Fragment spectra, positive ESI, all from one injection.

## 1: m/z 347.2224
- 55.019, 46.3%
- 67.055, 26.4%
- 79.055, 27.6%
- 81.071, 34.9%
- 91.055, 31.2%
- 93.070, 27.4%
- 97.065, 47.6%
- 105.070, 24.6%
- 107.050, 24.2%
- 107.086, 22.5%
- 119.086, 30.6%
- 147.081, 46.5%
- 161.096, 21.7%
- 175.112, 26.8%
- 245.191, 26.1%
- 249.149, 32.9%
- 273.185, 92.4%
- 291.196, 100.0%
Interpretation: Fragments with one fitting formula: 119.086 C9H11+, 107.086 C8H11+, 105.070 C8H9+, 97.065 C6H9O+, 93.070 C7H9+, 91.055 C7H7+, 81.071 C6H9+, 79.055 C6H7+, 67.055 C5H7+, 55.019 C3H3O+. Commonly read as 91.055 (benzyl or tropylium), though other structures fit. No confident formula. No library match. It comes off at 323 s.

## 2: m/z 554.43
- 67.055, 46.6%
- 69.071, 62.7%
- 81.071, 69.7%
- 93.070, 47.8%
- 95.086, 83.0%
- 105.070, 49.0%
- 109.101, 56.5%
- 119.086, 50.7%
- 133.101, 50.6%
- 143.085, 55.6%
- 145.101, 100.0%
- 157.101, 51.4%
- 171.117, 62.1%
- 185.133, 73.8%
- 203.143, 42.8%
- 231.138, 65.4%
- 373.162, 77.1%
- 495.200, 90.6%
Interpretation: Fragments with one fitting formula: 171.117 C13H15+, 157.101 C12H13+, 143.085 C11H11+, 119.086 C9H11+, 109.101 C8H13+, 105.070 C8H9+, 95.086 C7H11+, 93.070 C7H9+, 81.071 C6H9+, 69.071 C5H9+, 67.055 C5H7+. No confident formula. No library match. It comes off at 324 s.

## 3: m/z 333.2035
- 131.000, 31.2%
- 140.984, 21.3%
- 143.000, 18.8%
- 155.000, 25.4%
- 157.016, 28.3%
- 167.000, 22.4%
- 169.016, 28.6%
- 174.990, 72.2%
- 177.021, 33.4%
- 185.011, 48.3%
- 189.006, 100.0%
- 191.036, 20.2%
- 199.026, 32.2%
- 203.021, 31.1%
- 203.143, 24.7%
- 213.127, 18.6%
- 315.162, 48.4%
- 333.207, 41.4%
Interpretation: No confident formula. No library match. It comes off at 324 s.

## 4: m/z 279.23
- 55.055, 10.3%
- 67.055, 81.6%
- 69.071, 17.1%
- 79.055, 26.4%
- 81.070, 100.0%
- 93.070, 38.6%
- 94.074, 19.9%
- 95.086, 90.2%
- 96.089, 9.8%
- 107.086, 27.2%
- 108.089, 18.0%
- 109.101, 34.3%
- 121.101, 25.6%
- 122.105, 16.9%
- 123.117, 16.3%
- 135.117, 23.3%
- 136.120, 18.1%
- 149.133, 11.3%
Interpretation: Fragments with one fitting formula: 149.133 C11H17+, 123.117 C9H15+, 79.055 C6H7+, 69.071 C5H9+, 67.055 C5H7+, 55.055 C4H7+. No confident formula. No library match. It comes off at 325 s.

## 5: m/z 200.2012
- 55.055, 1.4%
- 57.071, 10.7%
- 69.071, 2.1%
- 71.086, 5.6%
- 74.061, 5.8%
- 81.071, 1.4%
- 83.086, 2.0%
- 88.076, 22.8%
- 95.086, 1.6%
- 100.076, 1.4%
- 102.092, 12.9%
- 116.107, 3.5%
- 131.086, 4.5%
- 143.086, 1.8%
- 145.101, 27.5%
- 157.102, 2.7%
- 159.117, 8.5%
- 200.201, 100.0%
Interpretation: Fragments with one fitting formula: 88.076 C4H10NO+, 83.086 C6H11+, 74.061 C3H8NO+, 71.086 C5H11+, 69.071 C5H9+, 57.071 C4H9+. No confident formula. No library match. It comes off at 325 s.

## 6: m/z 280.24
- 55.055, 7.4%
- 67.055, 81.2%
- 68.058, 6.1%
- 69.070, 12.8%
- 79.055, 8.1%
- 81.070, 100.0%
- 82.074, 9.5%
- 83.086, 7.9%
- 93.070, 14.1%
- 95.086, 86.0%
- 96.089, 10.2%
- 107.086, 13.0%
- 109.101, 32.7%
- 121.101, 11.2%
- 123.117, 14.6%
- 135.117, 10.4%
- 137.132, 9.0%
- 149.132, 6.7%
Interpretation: Fragments with one fitting formula: 149.132 C11H17+, 137.132 C10H17+, 123.117 C9H15+, 109.101 C8H13+, 107.086 C8H11+, 95.086 C7H11+, 93.070 C7H9+, 83.086 C6H11+, 81.070 C6H9+, 79.055 C6H7+, 69.070 C5H9+, 67.055 C5H7+, 55.055 C4H7+. No confident formula. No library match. It comes off at 326 s.

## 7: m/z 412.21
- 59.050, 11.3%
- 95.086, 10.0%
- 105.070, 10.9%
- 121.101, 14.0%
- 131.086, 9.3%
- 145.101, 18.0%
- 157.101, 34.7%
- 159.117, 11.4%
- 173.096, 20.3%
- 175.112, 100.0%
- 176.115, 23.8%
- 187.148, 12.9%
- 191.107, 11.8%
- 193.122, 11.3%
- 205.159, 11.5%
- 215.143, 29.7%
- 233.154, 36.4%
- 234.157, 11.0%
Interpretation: Fragments with one fitting formula: 157.101 C12H13+, 131.086 C10H11+, 105.070 C8H9+, 95.086 C7H11+, 59.050 C3H7O+. No confident formula. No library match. It comes off at 326 s.

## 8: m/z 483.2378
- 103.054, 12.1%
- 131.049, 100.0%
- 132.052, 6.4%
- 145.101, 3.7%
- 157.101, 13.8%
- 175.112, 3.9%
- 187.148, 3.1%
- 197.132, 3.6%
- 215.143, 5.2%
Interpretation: Fragments with one fitting formula: 157.101 C12H13+, 103.054 C8H7+. No confident formula. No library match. It comes off at 328 s.

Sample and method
Sample origin: Euphorbiaceae
Acquired on: Q-Exactive Plus
Preparation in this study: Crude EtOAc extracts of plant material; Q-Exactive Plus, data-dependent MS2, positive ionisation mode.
Method: Q-Exactive Plus, ddMS2, positive mode
Setting: New Caledonia
Material: plant crude extract
Extract: ethyl acetate
Study: New Caledonian Euphorbiaceae part1
Keywords: euphorbiaceae, new-caledonia
Accession: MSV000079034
